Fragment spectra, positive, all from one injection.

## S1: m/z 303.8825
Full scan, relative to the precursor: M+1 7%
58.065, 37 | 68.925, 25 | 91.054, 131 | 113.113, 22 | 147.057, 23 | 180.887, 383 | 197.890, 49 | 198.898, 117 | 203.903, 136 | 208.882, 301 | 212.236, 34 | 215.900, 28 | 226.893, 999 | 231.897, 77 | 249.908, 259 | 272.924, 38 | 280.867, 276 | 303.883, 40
Reads as inorganic or metal-containing ion. (p = 0.80). tR 7.6 min. Energy setting: 35.

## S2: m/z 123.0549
77.040, 149 | 81.044, 999 <C4H5N2+ loss of C2H2O> | 95.060, 368 <C5H7N2+ loss of CO> | 98.030, 130 | 123.055, 515 <precursor>
[M+H]+ of C6H6N2O; best candidate, uncertain: 2-Acetylpyrazine, CC(=O)c1cnccn1. (p = 0.56). tR 7.6 min. Energy setting: 35.
Structure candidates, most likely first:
- 2-Acetylpyrazine, CC(=O)c1cnccn1 as [M+H]+, p=56%
- 1-pyrazin-2-ylethenol, C=C(O)c1cnccn1 as [M+H]+, p=10%
- imidazole propionate, O=C(O)CCc1c[nH]cn1 as [M+H-H2O]+, p=4%
- other, p=30%

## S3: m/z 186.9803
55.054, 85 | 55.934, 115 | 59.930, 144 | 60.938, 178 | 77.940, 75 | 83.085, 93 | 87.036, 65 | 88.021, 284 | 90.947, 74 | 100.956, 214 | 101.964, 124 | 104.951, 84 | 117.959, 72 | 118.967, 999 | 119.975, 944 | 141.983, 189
Reads as inorganic or metal-containing ion. (p = 0.80). tR 7.5 min. Energy setting: 35.

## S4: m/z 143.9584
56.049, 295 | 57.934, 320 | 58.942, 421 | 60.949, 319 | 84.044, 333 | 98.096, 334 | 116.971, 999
Reads as inorganic or metal-containing ion. A better scan would help confirm this. (p = 0.78). tR 7.6 min. Energy setting: 35.

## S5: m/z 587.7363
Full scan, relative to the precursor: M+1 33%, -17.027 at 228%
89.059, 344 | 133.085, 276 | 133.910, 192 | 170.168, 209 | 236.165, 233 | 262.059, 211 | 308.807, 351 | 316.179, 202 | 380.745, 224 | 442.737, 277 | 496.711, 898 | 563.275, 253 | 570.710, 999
Reads as inorganic or metal-containing ion. A better scan would help confirm this. (p = 0.78). tR 7.6 min. Energy setting: 35.

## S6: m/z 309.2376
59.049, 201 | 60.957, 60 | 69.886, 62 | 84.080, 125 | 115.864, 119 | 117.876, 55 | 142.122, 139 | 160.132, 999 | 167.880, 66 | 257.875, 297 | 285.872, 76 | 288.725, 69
Tentative formulas, best first: C14H33N2O5+ (score 0.26, explains 47%). The spectrum may be mixed. tR 7.5 min. Energy setting: 35.

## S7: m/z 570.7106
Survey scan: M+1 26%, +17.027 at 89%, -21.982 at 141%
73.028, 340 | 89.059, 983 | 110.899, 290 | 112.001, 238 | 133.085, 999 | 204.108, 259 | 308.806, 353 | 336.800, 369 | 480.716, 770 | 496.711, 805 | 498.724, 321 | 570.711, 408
Reads as inorganic or metal-containing ion. A better scan would help confirm this. (p = 0.78). tR 7.6 min. Energy setting: 35.

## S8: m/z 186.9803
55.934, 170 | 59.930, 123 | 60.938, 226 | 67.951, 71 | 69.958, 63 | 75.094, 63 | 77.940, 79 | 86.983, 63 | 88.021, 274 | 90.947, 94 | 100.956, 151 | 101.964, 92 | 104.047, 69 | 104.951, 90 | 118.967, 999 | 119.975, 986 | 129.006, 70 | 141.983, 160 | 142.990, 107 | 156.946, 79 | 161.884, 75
Reads as inorganic or metal-containing ion. (p = 0.80). tR 7.6 min. Energy setting: 35.

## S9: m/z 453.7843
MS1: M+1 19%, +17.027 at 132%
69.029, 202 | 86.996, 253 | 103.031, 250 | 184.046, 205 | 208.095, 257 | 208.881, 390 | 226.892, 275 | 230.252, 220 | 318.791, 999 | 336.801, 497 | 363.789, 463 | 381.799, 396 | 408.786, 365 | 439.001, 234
Reads as inorganic or metal-containing ion. A better scan would help confirm this. (p = 0.78). tR 7.5 min. Energy setting: 35.

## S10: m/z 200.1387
55.934, 72 | 57.070, 216 <C4H9+> | 65.976, 58 | 67.054, 62 <C5H7+> | 70.065, 999 <C4H8N+> | 71.085, 75 <C5H11+> | 125.945, 64 | 128.053, 57 | 130.106, 61 | 140.106, 146 <C8H14NO+ loss of CH4N2O> | 141.102, 85 <C7H13N2O+ loss of C2H5NO> | 152.861, 64
C9H18N3O2+; most likely C9H17N3O2 as [M+H]+. No structure assigned. (p = 0.80) The spectrum may be mixed. tR 7.6 min. Energy setting: 35.

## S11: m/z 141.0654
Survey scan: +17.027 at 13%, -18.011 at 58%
57.934, 126 | 68.049, 74 <C4H6N+ loss of C2H3NO2> | 70.947, 28 | 81.044, 999 <C4H5N2+ loss of C2H4O2> | 93.882, 28 | 95.060, 398 <C5H7N2+ loss of CH2O2> | 98.961, 52 | 116.971, 193 | 117.979, 60 | 123.055, 741 <C6H7N2O+ loss of H2O> | 134.135, 30 | 141.065, 110 <precursor>
[M+H]+ of C6H8N2O2; best candidate, uncertain: imidazole propionate, O=C(O)CCc1c[nH]cn1. Likely class: Azoles. (p = 0.52). tR 7.6 min. Energy setting: 35.
Structure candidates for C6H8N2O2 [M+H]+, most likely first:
- imidazole propionate, O=C(O)CCc1c[nH]cn1, p=52%
- 2-(1,2-dihydropyrazin-2-yl)acetic acid, O=C(O)CC1C=NC=CN1, p=5%
- other, p=43%

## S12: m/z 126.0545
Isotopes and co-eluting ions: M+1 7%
50.952, 17 | 53.038, 89 <C4H5+ loss of C2H3NO2> | 54.034, 43 <C3H4N+ loss of C3H4O2> | 55.018, 21 <C3H3O+ loss of C3H5NO> | 56.049, 45 <C3H6N+ loss of C3H2O2> | 56.964, 75 | 57.033, 22 <C3H5O+ loss of C3H3NO> | 70.065, 34 <C4H8N+ loss of C2O2> | 71.012, 81 <C3H3O2+ loss of C3H5N> | 79.990, 18 | 80.049, 49 <C5H6N+ loss of CH2O2> | 81.033, 92 <C5H5O+ loss of CH3NO> | 84.959, 97 | 108.044, 57 <C6H6NO+ loss of H2O> | 109.028, 28 <C6H5O2+ loss of NH3> | 126.054, 999 <precursor>
C6H8NO2+; most likely C6H7NO2 as [M+H]+. No structure assigned. (p = 0.78). tR 7.6 min. Energy setting: 35.
Structure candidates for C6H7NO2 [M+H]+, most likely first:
- 7-methyl-4H-1,4-oxazepin-5-one, CC1=CC(=O)NC=CO1, p=9%
- 2-methyl-4H-1,4-oxazepin-5-one, CC1=CNC(=O)C=CO1, p=6%
- Cc1occc(=O)c1N (in silico), p=4%
- 2-methyl-1,4-oxazepin-6-ol, CC1=CN=CC(O)=CO1, p=3%
- Cc1c(N)occc1=O (in silico), p=3%
- other, p=75%

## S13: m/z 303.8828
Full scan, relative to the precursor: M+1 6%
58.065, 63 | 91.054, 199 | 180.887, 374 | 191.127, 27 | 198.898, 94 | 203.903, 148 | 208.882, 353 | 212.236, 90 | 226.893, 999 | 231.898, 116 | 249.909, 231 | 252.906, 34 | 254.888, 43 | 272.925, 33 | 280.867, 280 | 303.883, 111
Reads as inorganic or metal-containing ion. (p = 0.80). tR 7.5 min. Energy setting: 35.

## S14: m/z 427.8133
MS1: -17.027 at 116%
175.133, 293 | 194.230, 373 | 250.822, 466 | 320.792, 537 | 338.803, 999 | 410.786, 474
Reads as inorganic or metal-containing ion. (p = 0.80). tR 7.5 min. Energy setting: 35.

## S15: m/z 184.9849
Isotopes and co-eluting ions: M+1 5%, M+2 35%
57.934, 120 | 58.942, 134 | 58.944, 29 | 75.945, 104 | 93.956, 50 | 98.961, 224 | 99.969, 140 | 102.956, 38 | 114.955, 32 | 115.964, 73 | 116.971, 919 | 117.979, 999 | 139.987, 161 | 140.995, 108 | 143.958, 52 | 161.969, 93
Reads as inorganic or metal-containing ion. (p = 0.80). tR 7.6 min. Energy setting: 35.

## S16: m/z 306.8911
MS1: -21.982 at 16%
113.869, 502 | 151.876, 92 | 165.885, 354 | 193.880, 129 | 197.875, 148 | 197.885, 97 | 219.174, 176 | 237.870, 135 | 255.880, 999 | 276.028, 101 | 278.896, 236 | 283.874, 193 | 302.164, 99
Reads as inorganic or metal-containing ion. (p = 0.80). tR 7.5 min. Energy setting: 35.

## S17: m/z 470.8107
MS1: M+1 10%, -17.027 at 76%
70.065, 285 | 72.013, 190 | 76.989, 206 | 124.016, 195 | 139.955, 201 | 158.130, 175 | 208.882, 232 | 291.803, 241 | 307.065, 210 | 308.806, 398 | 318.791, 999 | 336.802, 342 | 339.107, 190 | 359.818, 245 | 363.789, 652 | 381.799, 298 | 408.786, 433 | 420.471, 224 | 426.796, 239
Reads as inorganic or metal-containing ion. (p = 0.80). tR 7.5 min. Energy setting: 35.

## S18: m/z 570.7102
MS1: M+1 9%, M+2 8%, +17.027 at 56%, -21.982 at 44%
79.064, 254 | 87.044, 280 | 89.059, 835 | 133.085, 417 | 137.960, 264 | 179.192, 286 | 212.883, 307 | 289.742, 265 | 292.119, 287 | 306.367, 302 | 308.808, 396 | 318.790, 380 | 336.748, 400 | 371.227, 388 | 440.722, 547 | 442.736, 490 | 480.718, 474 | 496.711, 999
Reads as inorganic or metal-containing ion. A better scan would help confirm this. (p = 0.78). tR 7.5 min. Energy setting: 35.

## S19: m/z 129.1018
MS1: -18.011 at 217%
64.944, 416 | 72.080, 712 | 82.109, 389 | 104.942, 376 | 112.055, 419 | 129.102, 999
C6H13N2O+; most likely C6H12N2O as [M+H]+. No structure assigned. tR 7.6 min. Energy setting: 35.

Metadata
Species: Homo sapiens
Mass spectrometer: Obitrap ID-X Tribrid
Study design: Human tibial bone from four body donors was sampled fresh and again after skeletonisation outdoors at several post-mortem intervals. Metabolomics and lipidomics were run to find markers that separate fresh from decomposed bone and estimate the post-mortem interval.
This injection: material: tibial bone; decomposition stage: Fresh; clinical group: deceased body donor; method: HILIC, positive ESI, metabolomics; time: 2-10 days (fresh, pre-placement)
Data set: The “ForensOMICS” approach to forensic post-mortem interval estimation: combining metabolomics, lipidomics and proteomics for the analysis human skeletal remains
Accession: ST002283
